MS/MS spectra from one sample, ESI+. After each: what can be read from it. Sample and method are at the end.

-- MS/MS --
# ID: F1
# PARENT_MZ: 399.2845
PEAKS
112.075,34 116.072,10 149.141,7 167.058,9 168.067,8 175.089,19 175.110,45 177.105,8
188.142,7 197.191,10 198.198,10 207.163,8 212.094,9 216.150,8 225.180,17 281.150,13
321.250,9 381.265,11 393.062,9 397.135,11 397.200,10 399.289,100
Fragments with one fitting formula: 149.141 C5H17N4O+, 116.072 C5H10NO2+. Formula: undetermined. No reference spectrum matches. It comes off at 4.9 min.

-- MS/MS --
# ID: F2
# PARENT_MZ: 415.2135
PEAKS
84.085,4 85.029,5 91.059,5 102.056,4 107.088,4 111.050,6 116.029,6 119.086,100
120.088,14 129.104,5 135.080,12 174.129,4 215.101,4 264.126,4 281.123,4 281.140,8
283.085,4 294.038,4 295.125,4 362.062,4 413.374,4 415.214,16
Ion C24H31O6+, likely [M+H]+ of C24H30O6; structure open. A better scan would help confirm this. Confidence 0.74. It comes off at 5.2 min.
Peaks:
  415.214 C24H31O6+ precursor
  281.140 C15H21O5+
  135.080 C9H11O+
  119.086 C9H11+
  85.029 C4H5O2+

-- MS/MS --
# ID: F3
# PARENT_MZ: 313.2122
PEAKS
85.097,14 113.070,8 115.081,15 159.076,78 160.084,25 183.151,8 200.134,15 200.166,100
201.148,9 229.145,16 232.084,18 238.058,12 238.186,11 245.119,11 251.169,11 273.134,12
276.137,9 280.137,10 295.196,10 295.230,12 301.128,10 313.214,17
The ion is C16H29N2O4+. A better scan would help confirm this. Confidence 0.92. It comes off at 4.3 min.
Peaks:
  313.214 C16H29N2O4+ precursor
  201.148 C11H21O3+
  200.166 C11H22NO2+
  183.151 C10H19N2O+
  159.076 C6H11N2O3+
  113.070 C5H9N2O+

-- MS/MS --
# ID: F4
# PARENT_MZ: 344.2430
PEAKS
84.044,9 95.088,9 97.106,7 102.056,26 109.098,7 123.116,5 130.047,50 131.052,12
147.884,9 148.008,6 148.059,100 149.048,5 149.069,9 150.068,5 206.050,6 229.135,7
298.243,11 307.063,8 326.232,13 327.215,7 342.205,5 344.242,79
Ion C18H34NO5+, likely [M+H]+ of C18H33NO5; structure open. A better scan would help confirm this. Confidence 0.77. It comes off at 5.5 min.
Peaks:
  344.242 C18H34NO5+ precursor
  327.215 C18H31O5+ (NH3 lost)
  326.232 C18H32NO4+ (H2O lost)
  148.059 C5H10NO4+
  123.116 C9H15+
  102.056 C4H8NO2+
  84.044 C4H6NO+

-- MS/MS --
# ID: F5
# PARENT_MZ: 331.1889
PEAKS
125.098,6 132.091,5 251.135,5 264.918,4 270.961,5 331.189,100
The ion is C18H28NaO4+. Another ion of the same compound would help confirm this. It comes off at 5.9 min.

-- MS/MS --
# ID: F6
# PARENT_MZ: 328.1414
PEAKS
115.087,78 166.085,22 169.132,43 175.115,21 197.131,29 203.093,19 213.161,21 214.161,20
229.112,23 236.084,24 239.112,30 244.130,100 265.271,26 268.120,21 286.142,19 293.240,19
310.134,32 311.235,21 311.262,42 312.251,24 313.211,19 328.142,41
Mass differences fit H2O to 310.134, C2H4O2 to 268.120. Fragments with one fitting formula: 115.087 C5H11N2O+. Formula: undetermined. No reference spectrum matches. It comes off at 4.6 min.

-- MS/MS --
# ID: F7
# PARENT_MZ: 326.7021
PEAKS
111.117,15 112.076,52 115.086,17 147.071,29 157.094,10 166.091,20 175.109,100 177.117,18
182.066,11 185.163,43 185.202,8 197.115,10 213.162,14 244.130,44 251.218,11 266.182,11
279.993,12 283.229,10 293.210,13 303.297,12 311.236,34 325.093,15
Fragments with one fitting formula: 115.086 C5H11N2O+, 111.117 C8H15+. Formula: undetermined. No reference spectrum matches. It comes off at 4.5 min.

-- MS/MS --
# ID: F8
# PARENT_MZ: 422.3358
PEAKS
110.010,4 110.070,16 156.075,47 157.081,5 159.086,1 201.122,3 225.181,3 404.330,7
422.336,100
The ion is C24H44N3O3+. It comes off at 6.1 min.

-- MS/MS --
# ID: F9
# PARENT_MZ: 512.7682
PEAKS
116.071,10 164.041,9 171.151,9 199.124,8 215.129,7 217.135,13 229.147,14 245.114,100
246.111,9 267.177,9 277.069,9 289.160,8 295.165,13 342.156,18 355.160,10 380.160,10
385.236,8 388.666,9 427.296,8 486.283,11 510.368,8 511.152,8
Fragments with one fitting formula: 171.151 C9H19N2O+, 116.071 C5H10NO2+. Formula: undetermined. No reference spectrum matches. It comes off at 4.6 min.

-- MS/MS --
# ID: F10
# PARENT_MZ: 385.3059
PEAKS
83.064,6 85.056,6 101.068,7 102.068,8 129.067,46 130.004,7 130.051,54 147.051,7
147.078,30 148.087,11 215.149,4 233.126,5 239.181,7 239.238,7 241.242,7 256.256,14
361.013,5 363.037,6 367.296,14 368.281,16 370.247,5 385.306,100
Tentatively Gln-C16:0, CCCCCCCCCCCCCCCC(=O)NC(CCC(N)=O)C(=O)O or a related isomer (C21H40N2O4, [M+H]+). Confidence 0.51. It comes off at 6.2 min.
Candidates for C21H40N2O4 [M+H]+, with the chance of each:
  Gln-C16:0, CCCCCCCCCCCCCCCC(=O)NC(CCC(N)=O)C(=O)O (0.16)
  2-amino-5-(hexadecanoylamino)-5-oxopentanoic acid, CCCCCCCCCCCCCCCC(=O)NC(=O)CCC(N)C(=O)O (0.04)
  5-amino-4-(hexadecanoylamino)-5-oxopentanoic acid, CCCCCCCCCCCCCCCC(=O)NC(CCC(=O)O)C(N)=O (0.03)
  none of these (0.77)
Peaks:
  385.306 C21H41N2O4+ precursor
  368.281 C21H38NO4+ (NH3 lost)
  367.296 C21H39N2O3+ (H2O lost)
  239.238 C16H31O+
  239.181 C18H23+
  147.078 C5H11N2O3+
  130.051 C5H8NO3+
  129.067 C5H9N2O2+

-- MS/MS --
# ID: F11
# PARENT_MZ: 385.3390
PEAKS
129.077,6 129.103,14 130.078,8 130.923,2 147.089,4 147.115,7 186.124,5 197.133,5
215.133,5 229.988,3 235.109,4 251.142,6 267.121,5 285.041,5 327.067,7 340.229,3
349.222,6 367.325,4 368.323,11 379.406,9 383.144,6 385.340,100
The ion is C22H45N2O3+. A better scan would help confirm this. It comes off at 5.6 min.

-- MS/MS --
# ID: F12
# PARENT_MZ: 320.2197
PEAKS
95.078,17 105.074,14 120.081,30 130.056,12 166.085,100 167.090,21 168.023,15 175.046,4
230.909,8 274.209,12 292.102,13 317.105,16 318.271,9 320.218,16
Likely Phe-C10:0, CCCCCCCCCC(=O)NC(Cc1ccccc1)C(=O)O (C19H29NO3, [M+H]+). Class: Carboxylic acids and derivatives. Confidence 0.77. It comes off at 5.7 min.
Candidates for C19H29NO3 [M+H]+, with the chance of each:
  Phe-C10:0, CCCCCCCCCC(=O)NC(Cc1ccccc1)C(=O)O (0.77)
  2-(3,7-dimethyloctanoylamino)-3-phenylpropanoic acid, CC(C)CCCC(C)CC(=O)NC(Cc1ccccc1)C(=O)O (0.04)
  none of these (0.19)
Peaks:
  166.085 C9H12NO2+ (*NC(Cc1ccccc1)C(=O)O)
  120.081 C8H10N+ phenylalanine immonium

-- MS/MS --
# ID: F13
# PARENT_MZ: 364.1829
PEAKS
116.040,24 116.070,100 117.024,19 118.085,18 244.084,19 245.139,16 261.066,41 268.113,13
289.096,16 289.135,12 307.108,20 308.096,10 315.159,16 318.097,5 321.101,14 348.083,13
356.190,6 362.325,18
Fragments with one fitting formula: 118.085 C5H12NO2+, 116.070 C5H10NO2+. Formula: undetermined. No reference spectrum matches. It comes off at 4.9 min.

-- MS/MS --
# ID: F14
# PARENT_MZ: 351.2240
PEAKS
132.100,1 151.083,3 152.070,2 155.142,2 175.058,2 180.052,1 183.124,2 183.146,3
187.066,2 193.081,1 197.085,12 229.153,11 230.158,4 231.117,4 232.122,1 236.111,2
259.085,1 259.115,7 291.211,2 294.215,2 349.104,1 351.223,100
Best ion formula, uncertain: C17H32N2NaO4+. Another ion of the same compound would help confirm this. It comes off at 4.5 min.

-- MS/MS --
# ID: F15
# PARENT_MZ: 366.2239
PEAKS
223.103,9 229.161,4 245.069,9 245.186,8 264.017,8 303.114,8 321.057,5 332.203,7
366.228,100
Best ion formula, uncertain: C18H33NNaO5+. Another ion of the same compound would help confirm this. It comes off at 5.5 min.

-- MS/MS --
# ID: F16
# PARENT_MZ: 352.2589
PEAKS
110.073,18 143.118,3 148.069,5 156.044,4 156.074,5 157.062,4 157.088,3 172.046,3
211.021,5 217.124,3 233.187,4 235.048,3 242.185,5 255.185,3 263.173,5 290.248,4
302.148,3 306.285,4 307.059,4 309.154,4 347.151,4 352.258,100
Formula candidates: C19H34N3O3+ (48% of fragment height). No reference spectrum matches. It comes off at 4.6 min.

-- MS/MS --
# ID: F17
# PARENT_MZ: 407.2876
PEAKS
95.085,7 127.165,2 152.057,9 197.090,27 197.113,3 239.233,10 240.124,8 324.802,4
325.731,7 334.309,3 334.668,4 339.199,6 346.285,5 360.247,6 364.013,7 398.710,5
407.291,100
Best ion formula, uncertain: C21H40N2NaO4+. Another ion of the same compound would help confirm this. Confidence 0.78. It comes off at 5.8 min.
Peaks:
  407.291 C21H40N2NaO4+ precursor
  360.247 C20H35NNaO3+ (CH5NO lost)
  240.124 C12H18NO4+
  197.113 C9H18NaO3+

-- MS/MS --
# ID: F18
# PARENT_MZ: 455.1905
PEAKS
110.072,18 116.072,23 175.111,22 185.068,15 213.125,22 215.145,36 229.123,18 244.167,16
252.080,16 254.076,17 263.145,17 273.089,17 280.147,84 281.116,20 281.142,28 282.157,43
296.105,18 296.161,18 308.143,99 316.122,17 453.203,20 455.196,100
Fragments with one fitting formula: 116.072 C5H10NO2+. Formula candidates: C23H27N4O6+ (96% of fragment height). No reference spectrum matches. It comes off at 4.7 min.

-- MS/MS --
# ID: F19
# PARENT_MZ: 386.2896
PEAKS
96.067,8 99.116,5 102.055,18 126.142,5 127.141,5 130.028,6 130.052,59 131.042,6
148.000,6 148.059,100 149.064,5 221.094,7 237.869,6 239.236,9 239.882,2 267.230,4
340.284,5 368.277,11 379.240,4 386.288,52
Best ion formula, uncertain: C21H40NO5+. A better scan would help confirm this. Confidence 0.78. It comes off at 6.5 min.
Candidates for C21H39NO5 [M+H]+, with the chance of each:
  N-Palmitoyl glutamic acid, CCCCCCCCCCCCCCCC(=O)NC(CCC(=O)O)C(=O)O (0.19)
  5-butoxy-2-(dodecanoylamino)-5-oxopentanoic acid, CCCCCCCCCCCC(=O)NC(CCC(=O)OCCCC)C(=O)O (0.04)
  2-(hexadecanoylamino)-4-methoxy-4-oxobutanoic acid, CCCCCCCCCCCCCCCC(=O)NC(CC(=O)OC)C(=O)O (0.03)
  none of these (0.74)
Peaks:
  386.288 C21H40NO5+ precursor
  368.277 C21H38NO4+ (H2O lost)
  340.284 C20H38NO3+ (CH2O2 lost)
  267.230 C17H31O2+
  239.236 C16H31O+
  148.059 C5H10NO4+
  102.055 C4H8NO2+
  99.116 C7H15+

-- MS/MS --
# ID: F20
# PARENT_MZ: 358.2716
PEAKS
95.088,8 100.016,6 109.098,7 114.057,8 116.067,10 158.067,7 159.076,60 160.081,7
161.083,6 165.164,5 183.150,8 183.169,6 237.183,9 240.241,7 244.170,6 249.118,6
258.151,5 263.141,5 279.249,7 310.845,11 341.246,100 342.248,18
Best ion formula, uncertain: C18H36N3O4+. Confidence 0.61. It comes off at 4.9 min.
Peaks:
  341.246 C18H33N2O4+ (NH3 lost)
  244.170 C16H22NO+
  240.241 C14H30N3+
  183.150 C10H19N2O+
  165.164 C12H21+
  159.076 C6H11N2O3+

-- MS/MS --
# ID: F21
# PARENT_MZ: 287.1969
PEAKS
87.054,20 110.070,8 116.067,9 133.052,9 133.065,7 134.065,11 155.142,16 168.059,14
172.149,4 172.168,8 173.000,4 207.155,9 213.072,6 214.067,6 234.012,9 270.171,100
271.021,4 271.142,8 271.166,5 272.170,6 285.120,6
Best ion formula, uncertain: C14H27N2O4+. A better scan would help confirm this. Confidence 0.73. It comes off at 4.3 min.
Peaks:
  271.166 C13H23N2O4+ (CH4 lost)
  270.171 C14H24NO4+ (NH3 lost)
  172.168 C10H22NO+
  155.142 C10H19O+
  133.065 C9H9O+
  87.054 C3H7N2O+

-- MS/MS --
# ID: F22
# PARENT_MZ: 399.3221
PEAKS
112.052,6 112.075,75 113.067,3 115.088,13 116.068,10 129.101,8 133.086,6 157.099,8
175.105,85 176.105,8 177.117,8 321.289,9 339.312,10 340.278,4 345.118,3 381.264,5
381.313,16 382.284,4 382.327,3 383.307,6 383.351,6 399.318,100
Ion C22H43N2O4+, likely [M+H]+ of C22H42N2O4; structure open. Class: Carboxylic acids and derivatives. Confidence 0.94. It comes off at 6.0 min.
Candidates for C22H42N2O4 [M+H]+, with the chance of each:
  CCCCCCCCCCCCCCC(=O)NC(CCCNC(C)=O)C(=O)O (in silico) (0.15)
  CCCCCCCCCCCCCCC(=O)NCCCC(NC(C)=O)C(=O)O (in silico) (0.05)
  none of these (0.80)
Peaks:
  399.318 C22H43N2O4+ precursor
  381.313 C22H41N2O3+ (H2O lost)
  321.289 C20H37N2O+ (C2H6O3 lost)
  176.105 C11H14NO+
  129.101 C6H13N2O+
  115.088 C5H11N2O+
  112.075 C6H10NO+

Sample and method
Sample origin: Staphylococcus epidermidis
Acquired on: maXis
Preparation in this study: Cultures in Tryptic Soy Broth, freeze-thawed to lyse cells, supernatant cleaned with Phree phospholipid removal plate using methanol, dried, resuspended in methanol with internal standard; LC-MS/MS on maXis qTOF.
Extract: methanol
Setting: healthy human skin isolate
Material: bacterial culture supernatant extract
Medium: Tryptic Soy Broth
Study: Staphylococcus healthy skin isolates
